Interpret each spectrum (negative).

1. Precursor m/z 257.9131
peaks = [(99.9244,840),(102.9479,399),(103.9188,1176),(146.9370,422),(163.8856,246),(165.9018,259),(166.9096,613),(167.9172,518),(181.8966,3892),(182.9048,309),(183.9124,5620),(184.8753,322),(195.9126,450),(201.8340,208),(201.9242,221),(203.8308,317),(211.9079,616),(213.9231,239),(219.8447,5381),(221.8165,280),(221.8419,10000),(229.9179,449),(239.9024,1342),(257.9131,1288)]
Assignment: Likely inorganic or metal-containing ion. The spectrum may be mixed. Elutes at 193 s. CE 40.

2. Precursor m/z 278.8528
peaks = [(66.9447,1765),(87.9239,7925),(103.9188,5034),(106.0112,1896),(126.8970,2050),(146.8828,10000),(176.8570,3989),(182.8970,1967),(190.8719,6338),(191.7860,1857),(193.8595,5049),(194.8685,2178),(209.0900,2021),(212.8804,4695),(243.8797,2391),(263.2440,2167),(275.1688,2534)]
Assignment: Likely inorganic or metal-containing ion. The spectrum may be mixed. Elutes at 193 s. CE 40.

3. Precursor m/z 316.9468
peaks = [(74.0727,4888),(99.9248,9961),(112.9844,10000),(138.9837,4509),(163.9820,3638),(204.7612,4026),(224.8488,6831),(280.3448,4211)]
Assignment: Likely inorganic or metal-containing ion. Elutes at 193 s. CE 40.

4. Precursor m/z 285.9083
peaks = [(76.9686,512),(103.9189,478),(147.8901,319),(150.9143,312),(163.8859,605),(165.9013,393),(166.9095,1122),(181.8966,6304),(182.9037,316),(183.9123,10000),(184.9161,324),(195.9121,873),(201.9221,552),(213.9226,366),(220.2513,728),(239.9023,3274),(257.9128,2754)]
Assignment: Likely inorganic or metal-containing ion. Elutes at 194 s. CE 40.

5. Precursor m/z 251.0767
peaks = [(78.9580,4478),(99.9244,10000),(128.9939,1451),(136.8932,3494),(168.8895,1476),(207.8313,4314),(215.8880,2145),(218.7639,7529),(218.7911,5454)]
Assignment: Likely inorganic or metal-containing ion. A better scan would help confirm this. The spectrum may be mixed. Elutes at 194 s. CE 40.

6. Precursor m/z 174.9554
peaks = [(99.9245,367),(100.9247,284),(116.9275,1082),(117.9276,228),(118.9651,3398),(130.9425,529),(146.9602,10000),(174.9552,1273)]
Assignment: Likely inorganic or metal-containing ion. Elutes at 194 s. CE 40.

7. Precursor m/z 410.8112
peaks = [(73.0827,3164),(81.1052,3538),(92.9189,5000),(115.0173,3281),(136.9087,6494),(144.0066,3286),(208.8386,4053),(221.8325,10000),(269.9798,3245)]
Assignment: Likely inorganic or metal-containing ion. Elutes at 194 s. CE 40.

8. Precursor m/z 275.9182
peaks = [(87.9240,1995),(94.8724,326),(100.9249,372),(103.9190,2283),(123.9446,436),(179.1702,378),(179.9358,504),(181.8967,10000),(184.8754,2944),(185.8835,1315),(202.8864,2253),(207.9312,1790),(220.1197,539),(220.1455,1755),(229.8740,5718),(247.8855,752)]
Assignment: Likely inorganic or metal-containing ion. The spectrum may be mixed. Elutes at 195 s. CE 40.

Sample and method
Organism or sample type: Edwardsiella tarda
Mass spectrometer: Agilent 6470A
Sample: medium: M9 minimal medium; time: 5 h; strain: ATCC 15947; treatment: control (no arginine); material: Bacterial cells; sample source: Wild-type
Data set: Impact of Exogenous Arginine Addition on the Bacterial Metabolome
